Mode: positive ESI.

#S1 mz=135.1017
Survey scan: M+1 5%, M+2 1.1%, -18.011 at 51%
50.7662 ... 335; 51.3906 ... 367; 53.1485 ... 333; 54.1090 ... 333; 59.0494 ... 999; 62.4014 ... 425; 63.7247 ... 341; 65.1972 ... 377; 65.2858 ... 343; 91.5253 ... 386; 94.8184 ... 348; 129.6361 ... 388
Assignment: Ion formula C6H15O3+; adduct and structure open. A better scan would help confirm this. Much of the strong signal is not assigned to this ion. Eluted at 15.3 min. Energy setting: 35.

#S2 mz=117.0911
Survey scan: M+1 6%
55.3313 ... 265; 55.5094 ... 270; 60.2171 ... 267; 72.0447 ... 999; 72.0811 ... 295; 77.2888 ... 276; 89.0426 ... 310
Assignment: C6H13O2+; most likely C6H12O2 as [M+H]+. No structure assigned. Much of the strong signal is not assigned to this ion. Eluted at 15.4 min. Energy setting: 35.

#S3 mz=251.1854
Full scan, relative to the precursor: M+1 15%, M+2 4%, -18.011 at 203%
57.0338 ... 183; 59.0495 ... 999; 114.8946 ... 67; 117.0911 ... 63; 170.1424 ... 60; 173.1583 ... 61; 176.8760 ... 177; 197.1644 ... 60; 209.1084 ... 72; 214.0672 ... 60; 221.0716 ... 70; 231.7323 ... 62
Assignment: Tentatively Tetrapropylene glycol, CC(O)COC(C)COC(C)COC(C)CO (C12H26O5, [M+H]+). A better scan would help confirm this. Eluted at 15.3 min. Energy setting: 35.
Fragment ions: 57.0338: C3H5O+ (C9H22O4 lost) | 59.0495: C3H7O+ (C9H20O4 lost) | 117.0911: C6H13O2+ (C6H14O3 lost)
Candidates for C12H26O5 [M+H]+, with the chance of each: Tetrapropylene glycol, CC(O)COC(C)COC(C)COC(C)CO (59%) | CC(O)COC(C)COCC(C)OCC(C)O (4%) | none of these (37%)

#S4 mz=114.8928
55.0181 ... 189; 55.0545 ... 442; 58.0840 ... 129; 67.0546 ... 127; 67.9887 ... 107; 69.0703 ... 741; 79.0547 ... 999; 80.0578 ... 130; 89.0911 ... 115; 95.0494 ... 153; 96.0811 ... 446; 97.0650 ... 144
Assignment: Unassigned. The spectrum may be mixed. Eluted at 15.4 min. Energy setting: 35.

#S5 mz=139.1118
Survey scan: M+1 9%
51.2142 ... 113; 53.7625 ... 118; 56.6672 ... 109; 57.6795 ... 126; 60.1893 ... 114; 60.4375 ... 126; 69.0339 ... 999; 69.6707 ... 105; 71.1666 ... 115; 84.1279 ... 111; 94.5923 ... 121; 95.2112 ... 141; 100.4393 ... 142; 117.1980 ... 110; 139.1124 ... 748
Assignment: Ion formula C9H15O+; adduct and structure open. A better scan would help confirm this. Eluted at 15.3 min. Energy setting: 35.

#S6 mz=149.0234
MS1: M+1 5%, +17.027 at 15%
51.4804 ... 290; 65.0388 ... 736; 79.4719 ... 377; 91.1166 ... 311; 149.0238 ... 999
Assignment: Ion formula C8H5O3+; adduct and structure open. A better scan would help confirm this. Eluted at 15.3 min. Energy setting: 35.

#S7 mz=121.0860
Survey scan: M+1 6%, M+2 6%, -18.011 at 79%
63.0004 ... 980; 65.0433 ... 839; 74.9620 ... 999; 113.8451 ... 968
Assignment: Tentative composition C5H13O3+. Much of the strong signal is not assigned to this ion. Eluted at 15.3 min. Energy setting: 35.

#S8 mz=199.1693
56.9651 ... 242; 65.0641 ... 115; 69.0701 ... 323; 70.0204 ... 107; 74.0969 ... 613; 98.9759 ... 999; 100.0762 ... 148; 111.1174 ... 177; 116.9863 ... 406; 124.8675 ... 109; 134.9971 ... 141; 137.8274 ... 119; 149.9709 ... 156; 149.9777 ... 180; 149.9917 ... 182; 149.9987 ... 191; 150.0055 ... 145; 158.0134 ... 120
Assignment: Tentative composition C12H23O2+. Much of the strong signal is not assigned to this ion. The spectrum may be mixed. Eluted at 15.3 min. Energy setting: 35.

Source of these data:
Sample origin: Vibrio cholerae
Acquired on: Thermo Fusion Orbitrap
Material: bacterial cells
Method: hilic pos
Strain: N16961 background
Run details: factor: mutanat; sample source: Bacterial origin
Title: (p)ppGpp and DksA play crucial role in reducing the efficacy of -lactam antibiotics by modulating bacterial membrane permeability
